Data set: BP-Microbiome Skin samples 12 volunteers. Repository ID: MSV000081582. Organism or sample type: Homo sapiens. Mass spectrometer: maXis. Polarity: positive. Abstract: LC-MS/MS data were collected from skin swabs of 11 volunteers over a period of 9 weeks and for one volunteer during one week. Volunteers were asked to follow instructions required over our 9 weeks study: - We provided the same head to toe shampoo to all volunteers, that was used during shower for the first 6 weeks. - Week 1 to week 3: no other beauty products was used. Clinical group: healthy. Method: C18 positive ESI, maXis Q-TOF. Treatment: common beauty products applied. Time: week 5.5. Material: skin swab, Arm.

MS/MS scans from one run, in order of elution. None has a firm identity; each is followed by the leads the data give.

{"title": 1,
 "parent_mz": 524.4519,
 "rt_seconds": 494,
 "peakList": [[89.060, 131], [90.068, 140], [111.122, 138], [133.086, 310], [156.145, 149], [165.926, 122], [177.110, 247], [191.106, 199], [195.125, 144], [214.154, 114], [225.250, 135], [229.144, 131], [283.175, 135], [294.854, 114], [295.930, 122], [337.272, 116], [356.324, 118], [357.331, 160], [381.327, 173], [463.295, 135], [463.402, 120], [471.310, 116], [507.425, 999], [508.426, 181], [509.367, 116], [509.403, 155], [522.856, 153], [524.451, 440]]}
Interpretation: Best ion formula, uncertain: C28H62NO7+.

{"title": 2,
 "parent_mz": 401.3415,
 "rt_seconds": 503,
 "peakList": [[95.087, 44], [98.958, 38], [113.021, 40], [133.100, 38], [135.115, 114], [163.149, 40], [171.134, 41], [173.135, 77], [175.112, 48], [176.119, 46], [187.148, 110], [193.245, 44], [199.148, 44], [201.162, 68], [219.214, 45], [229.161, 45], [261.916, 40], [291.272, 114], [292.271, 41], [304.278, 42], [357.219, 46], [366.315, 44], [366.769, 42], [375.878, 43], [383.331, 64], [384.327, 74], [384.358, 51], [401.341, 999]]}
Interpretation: Best ion formula, uncertain: C27H45O2+.

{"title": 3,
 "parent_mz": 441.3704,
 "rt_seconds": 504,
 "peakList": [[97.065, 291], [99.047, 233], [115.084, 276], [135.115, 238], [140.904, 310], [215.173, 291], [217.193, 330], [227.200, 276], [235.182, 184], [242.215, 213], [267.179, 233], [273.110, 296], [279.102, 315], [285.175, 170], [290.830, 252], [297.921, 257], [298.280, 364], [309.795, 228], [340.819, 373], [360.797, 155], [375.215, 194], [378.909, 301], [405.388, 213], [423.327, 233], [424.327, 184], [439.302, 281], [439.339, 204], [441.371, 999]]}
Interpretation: Best ion formula, uncertain: C30H49O2+. A better scan would help confirm this. Some main peaks are unassigned, so the spectrum may be mixed.

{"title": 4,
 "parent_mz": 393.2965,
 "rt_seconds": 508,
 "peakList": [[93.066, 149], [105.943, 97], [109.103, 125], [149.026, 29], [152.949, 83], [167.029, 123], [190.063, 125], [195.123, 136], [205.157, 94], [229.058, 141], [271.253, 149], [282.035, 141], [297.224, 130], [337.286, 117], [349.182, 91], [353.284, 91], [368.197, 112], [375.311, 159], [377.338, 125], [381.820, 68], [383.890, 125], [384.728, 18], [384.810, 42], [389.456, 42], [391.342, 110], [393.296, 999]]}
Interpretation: Best ion formula, uncertain: C22H42NaO4+. This ion alone may not settle the call. Some main peaks are unassigned, so the spectrum may be mixed.

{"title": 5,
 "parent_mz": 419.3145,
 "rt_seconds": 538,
 "peakList": [[85.102, 307, "C6H13+"], [86.106, 135], [95.091, 102], [95.967, 105], [127.148, 999, "C9H19+"], [132.990, 112], [140.065, 132], [149.024, 581, "C8H5O3+"], [151.089, 102], [164.904, 128], [167.032, 142, "C8H7O4+"], [216.918, 100], [244.106, 98], [269.808, 125], [275.180, 114], [277.168, 130], [288.680, 100], [293.172, 207, "C17H25O4+"], [305.089, 98], [322.816, 112], [339.154, 114], [346.779, 88], [350.814, 112], [373.995, 128], [381.327, 98], [403.384, 132], [405.359, 102], [419.319, 297, "C26H43O4+ (precursor)"]]}
Interpretation: Likely formula C26H42O4 ([M+H]+, ion C26H43O4+). Likely class: Benzene and substituted derivatives.
Chance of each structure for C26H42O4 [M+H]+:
- Diisononyl phthalate, CC(C)CCCCCCOC(=O)c1ccccc1C(=O)OCCCCCCC(C)C, p=9%
- bis(4,5-dimethylheptyl) benzene-1,2-dicarboxylate, CCC(C)C(C)CCCOC(=O)c1ccccc1C(=O)OCCCC(C)C(C)CC, p=4%
- Octyl decyl phthalate, CCCCCCCCCCOC(=O)c1ccccc1C(=O)OCCCCCCCC, p=4%
- bis(2,6-dimethylheptan-4-yl) benzene-1,3-dicarboxylate, CC(C)CC(CC(C)C)OC(=O)c1cccc(C(=O)OC(CC(C)C)CC(C)C)c1, p=3%
- Bis(3,5,5-trimethylhexyl) phthalate, CC(CCOC(=O)c1ccccc1C(=O)OCCC(C)CC(C)(C)C)CC(C)(C)C, p=3%
- other, p=77%

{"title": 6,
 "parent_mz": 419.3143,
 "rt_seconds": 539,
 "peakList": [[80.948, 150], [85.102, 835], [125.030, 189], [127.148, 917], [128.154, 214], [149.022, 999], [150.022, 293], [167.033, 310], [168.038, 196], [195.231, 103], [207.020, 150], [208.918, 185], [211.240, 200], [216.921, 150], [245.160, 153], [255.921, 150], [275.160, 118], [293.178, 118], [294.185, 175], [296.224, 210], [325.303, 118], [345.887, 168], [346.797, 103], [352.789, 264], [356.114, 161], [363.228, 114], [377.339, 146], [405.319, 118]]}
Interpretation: The ion is C26H43O4+.

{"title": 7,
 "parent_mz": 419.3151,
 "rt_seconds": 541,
 "peakList": [[80.947, 75], [85.102, 498, "C6H13+"], [86.105, 88], [127.149, 999, "C9H19+"], [128.156, 246], [129.029, 57], [149.024, 947, "C8H5O3+"], [150.001, 113], [150.026, 85], [150.864, 61], [167.034, 357, "C8H7O4+"], [167.055, 90], [168.035, 62], [184.897, 90], [190.903, 88], [192.935, 113], [216.925, 120], [275.097, 118], [275.166, 219, "C17H23O3+"], [275.209, 97], [276.170, 66], [293.174, 127, "C17H25O4+"], [294.175, 88], [353.680, 82], [389.704, 76], [403.225, 71], [415.877, 90], [419.313, 149, "C26H43O4+ (precursor)"]]}
Interpretation: [M+H]+ of C26H42O4; a weak lead is Diisononyl phthalate, CC(C)CCCCCCOC(=O)c1ccccc1C(=O)OCCCCCCC(C)C or something close to it.
Chance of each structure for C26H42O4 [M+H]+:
- Diisononyl phthalate, CC(C)CCCCCCOC(=O)c1ccccc1C(=O)OCCCCCCC(C)C, p=42%
- Bis(3,5,5-trimethylhexyl) phthalate, CC(CCOC(=O)c1ccccc1C(=O)OCCC(C)CC(C)(C)C)CC(C)(C)C, p=6%
- Di(2,6-dimethyl-4-heptyl) phthalate, CC(C)CC(CC(C)C)OC(=O)c1ccccc1C(=O)OC(CC(C)C)CC(C)C, p=3%
- bis(4,6-dimethylheptyl) benzene-1,2-dicarboxylate, CC(C)CC(C)CCCOC(=O)c1ccccc1C(=O)OCCCC(C)CC(C)C, p=3%
- other, p=46%

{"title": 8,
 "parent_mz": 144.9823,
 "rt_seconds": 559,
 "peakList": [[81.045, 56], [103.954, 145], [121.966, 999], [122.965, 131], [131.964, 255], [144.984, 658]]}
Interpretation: Likely inorganic or metal-containing ion.

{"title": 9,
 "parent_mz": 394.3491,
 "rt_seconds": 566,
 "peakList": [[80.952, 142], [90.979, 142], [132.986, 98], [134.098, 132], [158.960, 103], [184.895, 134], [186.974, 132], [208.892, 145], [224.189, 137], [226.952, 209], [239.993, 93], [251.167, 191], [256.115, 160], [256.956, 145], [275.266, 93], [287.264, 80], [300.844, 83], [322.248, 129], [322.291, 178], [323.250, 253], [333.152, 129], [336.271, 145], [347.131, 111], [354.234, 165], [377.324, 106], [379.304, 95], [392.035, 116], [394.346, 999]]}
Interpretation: The ion is C28H44N+. A better scan would help confirm this. Some main peaks are unassigned, so the spectrum may be mixed.

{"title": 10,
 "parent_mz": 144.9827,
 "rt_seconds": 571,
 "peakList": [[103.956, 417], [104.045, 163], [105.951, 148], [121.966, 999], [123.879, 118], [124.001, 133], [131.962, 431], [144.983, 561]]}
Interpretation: Likely inorganic or metal-containing ion.

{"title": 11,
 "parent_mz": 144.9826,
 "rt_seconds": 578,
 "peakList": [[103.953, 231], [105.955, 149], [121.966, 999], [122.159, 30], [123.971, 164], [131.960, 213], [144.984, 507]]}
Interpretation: Best ion formula, uncertain: C5H2N2NaS+. A better scan would help confirm this. Some main peaks are unassigned, so the spectrum may be mixed.

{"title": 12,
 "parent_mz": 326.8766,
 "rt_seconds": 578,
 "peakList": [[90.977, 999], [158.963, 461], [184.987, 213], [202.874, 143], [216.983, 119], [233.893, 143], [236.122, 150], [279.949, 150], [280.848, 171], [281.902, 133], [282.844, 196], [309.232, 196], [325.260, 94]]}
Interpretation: Likely inorganic or metal-containing ion. A better scan would help confirm this.

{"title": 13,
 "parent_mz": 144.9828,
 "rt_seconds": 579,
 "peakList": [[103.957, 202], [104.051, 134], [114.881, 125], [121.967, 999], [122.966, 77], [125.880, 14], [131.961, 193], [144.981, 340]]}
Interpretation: Best ion formula, uncertain: C5H2N2NaS+. A better scan would help confirm this. Some main peaks are unassigned, so the spectrum may be mixed.

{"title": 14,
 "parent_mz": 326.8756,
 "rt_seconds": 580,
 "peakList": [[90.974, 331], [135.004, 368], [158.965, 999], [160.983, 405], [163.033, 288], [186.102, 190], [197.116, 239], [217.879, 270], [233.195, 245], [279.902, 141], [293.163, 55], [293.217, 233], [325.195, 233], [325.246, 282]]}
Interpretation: Likely inorganic or metal-containing ion. A better scan would help confirm this.

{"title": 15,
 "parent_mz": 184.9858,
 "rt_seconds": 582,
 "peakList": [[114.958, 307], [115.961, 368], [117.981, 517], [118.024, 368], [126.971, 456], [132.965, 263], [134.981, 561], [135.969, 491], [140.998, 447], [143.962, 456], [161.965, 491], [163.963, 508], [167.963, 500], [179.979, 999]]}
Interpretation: Likely inorganic or metal-containing ion. A better scan would help confirm this.

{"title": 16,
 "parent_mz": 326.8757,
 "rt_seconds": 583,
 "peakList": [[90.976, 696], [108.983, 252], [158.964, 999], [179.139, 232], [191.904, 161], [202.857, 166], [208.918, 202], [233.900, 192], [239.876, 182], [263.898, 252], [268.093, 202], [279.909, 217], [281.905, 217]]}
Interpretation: Likely inorganic or metal-containing ion. A better scan would help confirm this.

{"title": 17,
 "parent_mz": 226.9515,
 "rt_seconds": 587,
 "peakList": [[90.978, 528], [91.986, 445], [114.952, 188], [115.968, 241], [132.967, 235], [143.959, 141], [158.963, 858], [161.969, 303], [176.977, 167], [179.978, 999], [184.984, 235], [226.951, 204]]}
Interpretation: Likely inorganic or metal-containing ion. A better scan would help confirm this.

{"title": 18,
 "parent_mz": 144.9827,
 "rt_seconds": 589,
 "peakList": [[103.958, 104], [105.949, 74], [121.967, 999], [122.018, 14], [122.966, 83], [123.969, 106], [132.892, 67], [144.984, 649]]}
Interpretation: Likely inorganic or metal-containing ion.

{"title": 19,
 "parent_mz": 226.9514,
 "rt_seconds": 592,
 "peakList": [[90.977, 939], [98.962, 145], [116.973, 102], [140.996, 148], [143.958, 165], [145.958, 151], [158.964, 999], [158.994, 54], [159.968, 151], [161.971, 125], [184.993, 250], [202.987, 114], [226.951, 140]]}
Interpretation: Likely inorganic or metal-containing ion.
